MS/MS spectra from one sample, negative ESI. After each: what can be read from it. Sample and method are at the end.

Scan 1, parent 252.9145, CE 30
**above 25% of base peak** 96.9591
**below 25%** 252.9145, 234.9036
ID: Reads as inorganic or metal-containing ion. Observed at 11.0 min.

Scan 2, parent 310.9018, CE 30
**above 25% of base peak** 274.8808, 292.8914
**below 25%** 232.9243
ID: Best ion formula, uncertain: C5H5Cl2O9S-. This ion alone may not settle the call. Observed at 11.1 min.
Fragment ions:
m/z 292.8914 C5H3Cl2O8S-
m/z 274.8808 C5HCl2O7S-

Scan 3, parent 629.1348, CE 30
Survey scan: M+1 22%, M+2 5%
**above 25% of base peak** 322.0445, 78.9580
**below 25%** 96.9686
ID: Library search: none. Tentative formulas, best first: C20H30N4O17P-, score 0.56. The first would be C20H31N4O17P as [M-H]-. Under C20H30N4O17P-: fragments: 96.9686 H2O4P-, 78.9580 O3P-. Observed at 11.1 min.

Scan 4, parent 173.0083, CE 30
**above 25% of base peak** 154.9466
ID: Best ion formula, uncertain: C6H5O6-. This ion alone may not settle the call. Some main peaks are unassigned, so the spectrum may be mixed. The spectrum may be mixed. Observed at 11.1 min.

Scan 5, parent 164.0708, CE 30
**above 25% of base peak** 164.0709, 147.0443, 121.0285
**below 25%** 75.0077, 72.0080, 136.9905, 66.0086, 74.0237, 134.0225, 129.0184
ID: Ion C9H10NO2-, likely [M-H]- of C9H11NO2; structure open. Observed at 11.1 min.
Structure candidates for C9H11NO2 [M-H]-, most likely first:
Phenylalanine, NC(Cc1ccccc1)C(=O)O: 23%
not listed: 77%
Fragment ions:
m/z 164.0709 C9H10NO2- precursor
m/z 147.0443 C9H7O2-
m/z 121.0285 C7H5O2-
m/z 74.0237 C2H4NO2-
m/z 72.0080 C2H2NO2-

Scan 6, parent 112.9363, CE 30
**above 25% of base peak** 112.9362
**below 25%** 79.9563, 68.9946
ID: Reads as inorganic or metal-containing ion. This scan alone may not settle the call. Observed at 11.1 min.

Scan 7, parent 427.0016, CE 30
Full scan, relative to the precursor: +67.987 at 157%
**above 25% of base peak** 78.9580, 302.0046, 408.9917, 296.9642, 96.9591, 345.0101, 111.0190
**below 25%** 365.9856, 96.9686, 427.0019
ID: Reads as inorganic or metal-containing ion. Observed at 11.1 min.

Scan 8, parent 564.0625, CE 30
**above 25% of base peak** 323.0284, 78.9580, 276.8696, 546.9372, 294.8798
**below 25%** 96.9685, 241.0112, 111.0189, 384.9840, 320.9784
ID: [M-H]- of C15H25N3O16P2; a weak lead is NC1C(CO)OC(OP(=O)(O)OP(=O)(O)OCC2OC(n3ccc(=O)[nH]c3=O)C(O)C2O)C(O)C1O or something close to it. Class: Pyrimidine nucleotides. Observed at 11.1 min.
Structure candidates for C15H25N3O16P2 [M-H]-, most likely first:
NC1C(OP(=O)(O)OP(=O)(O)OCC2OC(n3ccc(=O)[nH]c3=O)C(O)C2O)OC(CO)C(O)C1O: 30%
NC1C(O)C(CO)OC(OP(=O)(O)OP(=O)(O)OCC2OC(n3ccc(=O)[nH]c3=O)C(O)C2O)C1O: 12%
NC1C(CO)OC(OP(=O)(O)OP(=O)(O)OCC2OC(n3ccc(=O)[nH]c3=O)C(O)C2O)C(O)C1O: 6%
NCC1OC(OP(=O)(O)OP(=O)(O)OCC2OC(n3ccc(=O)[nH]c3=O)C(O)C2O)C(O)C(O)C1O: 4%
Cytidine diphosphate glucose, Nc1ccn(C2OC(COP(=O)(O)OP(=O)(O)OC3OC(CO)C(O)C(O)C3O)C(O)C2O)c(=O)n1: 3%
not listed: 45%
Fragment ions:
m/z 323.0284 C7H17O10P2-
m/z 111.0189 C4H3N2O2-
m/z 96.9685 H2O4P-
m/z 78.9580 O3P-

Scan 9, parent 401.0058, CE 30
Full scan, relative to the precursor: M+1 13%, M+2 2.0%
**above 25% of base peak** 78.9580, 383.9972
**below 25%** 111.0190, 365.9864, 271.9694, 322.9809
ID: Reads as inorganic or metal-containing ion. Observed at 11.1 min.

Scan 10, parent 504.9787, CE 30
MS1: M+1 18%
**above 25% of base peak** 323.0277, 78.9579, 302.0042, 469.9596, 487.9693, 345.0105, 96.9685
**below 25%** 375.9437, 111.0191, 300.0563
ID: Reads as inorganic or metal-containing ion. This scan alone may not settle the call. Observed at 11.1 min.

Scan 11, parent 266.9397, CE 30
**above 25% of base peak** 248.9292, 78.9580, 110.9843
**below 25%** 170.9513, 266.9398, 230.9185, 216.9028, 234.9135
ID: Reads as inorganic or metal-containing ion. Observed at 11.2 min.

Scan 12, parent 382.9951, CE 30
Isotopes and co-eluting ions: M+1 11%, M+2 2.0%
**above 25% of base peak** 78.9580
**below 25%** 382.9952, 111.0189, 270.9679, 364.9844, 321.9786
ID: Reads as inorganic or metal-containing ion. Observed at 11.2 min.

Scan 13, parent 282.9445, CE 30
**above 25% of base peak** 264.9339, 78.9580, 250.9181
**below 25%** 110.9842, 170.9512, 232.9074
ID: Reads as inorganic or metal-containing ion. Observed at 11.2 min.

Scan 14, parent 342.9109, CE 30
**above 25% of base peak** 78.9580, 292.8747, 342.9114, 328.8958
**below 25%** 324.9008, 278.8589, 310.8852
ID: Reads as inorganic or metal-containing ion. Observed at 11.2 min.

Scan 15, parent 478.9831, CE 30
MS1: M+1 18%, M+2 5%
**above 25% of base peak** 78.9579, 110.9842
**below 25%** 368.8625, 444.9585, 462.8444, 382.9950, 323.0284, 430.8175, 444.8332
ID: Reads as inorganic or metal-containing ion. Observed at 11.2 min.

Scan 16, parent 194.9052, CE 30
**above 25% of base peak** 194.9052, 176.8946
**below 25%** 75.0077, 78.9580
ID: Reads as inorganic or metal-containing ion. This scan alone may not settle the call. Observed at 11.2 min.

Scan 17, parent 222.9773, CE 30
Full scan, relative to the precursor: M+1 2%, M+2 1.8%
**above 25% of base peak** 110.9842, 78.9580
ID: Reads as inorganic or metal-containing ion. This scan alone may not settle the call. Observed at 11.2 min.

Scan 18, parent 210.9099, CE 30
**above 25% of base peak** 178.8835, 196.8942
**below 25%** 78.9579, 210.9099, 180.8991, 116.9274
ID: Reads as inorganic or metal-containing ion. Observed at 11.2 min.

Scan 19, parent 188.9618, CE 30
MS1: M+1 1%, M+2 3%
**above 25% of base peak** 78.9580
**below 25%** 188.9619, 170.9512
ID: Best ion formula, uncertain: C2H6O6PS-. Observed at 11.2 min.
Structure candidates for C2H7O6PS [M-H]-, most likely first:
methoxysulfonylmethylphosphonic acid, COS(=O)(=O)CP(=O)(O)O: 18%
COP(=O)(O)CS(=O)(=O)O (in silico): 6%
not listed: 76%
Fragment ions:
m/z 188.9619 C2H6O6PS- precursor
m/z 78.9580 O3P-

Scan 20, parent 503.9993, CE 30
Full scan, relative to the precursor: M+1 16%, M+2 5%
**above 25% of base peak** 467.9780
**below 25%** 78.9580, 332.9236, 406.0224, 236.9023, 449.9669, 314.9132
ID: Reads as inorganic or metal-containing ion. Observed at 11.2 min.

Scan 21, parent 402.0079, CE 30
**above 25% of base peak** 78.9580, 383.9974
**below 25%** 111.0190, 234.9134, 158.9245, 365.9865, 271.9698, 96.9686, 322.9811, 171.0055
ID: Reads as inorganic or metal-containing ion. Observed at 11.2 min.

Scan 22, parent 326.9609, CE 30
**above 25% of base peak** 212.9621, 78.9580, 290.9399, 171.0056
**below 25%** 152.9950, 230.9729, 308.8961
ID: Reads as inorganic or metal-containing ion. Observed at 11.3 min.

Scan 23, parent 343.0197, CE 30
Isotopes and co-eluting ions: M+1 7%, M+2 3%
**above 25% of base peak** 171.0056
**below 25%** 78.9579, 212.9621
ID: Best ion formula, uncertain: C6H17O12P2-. Observed at 11.3 min.
Fragment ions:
m/z 171.0056 C3H8O6P-
m/z 78.9579 O3P-

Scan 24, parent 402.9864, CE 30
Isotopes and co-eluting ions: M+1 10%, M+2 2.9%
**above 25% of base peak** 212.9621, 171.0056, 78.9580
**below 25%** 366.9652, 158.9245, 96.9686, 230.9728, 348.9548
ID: Reads as inorganic or metal-containing ion. Observed at 11.3 min.

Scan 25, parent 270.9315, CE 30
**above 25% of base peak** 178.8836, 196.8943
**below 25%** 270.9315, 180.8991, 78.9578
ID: Reads as inorganic or metal-containing ion. Observed at 11.3 min.

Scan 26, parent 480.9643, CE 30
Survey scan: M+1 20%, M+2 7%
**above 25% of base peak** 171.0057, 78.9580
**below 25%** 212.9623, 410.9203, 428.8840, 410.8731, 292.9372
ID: Reads as inorganic or metal-containing ion. Observed at 11.3 min.

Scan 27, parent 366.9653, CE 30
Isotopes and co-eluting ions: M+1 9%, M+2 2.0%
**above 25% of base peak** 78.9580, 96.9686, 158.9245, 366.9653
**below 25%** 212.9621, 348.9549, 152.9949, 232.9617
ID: Reads as inorganic or metal-containing ion. Observed at 11.3 min.

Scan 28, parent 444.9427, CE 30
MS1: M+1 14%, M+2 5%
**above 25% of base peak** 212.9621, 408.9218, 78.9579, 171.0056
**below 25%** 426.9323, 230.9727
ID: Reads as inorganic or metal-containing ion. Observed at 11.3 min.

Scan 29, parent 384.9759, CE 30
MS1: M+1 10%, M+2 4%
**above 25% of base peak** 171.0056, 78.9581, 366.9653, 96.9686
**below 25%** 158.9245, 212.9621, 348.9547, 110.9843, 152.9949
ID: Reads as inorganic or metal-containing ion. Observed at 11.3 min.

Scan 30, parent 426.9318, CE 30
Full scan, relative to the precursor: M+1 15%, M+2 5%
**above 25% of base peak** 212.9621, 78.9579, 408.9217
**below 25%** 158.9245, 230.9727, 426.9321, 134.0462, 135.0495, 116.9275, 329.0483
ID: Reads as inorganic or metal-containing ion. Observed at 11.3 min.

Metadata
Species: Mus musculus
MS platform: Thermo Q Exactive HF-X Orbitrap
Preparation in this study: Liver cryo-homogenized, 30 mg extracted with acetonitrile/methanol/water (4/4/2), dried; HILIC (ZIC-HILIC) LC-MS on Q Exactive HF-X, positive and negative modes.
Material: Liver
Treatment: fed (control)
Genotype: wild type
Method: HILIC negative mode
Extract: acetonitrile/methanol/water 4/4/2
Title: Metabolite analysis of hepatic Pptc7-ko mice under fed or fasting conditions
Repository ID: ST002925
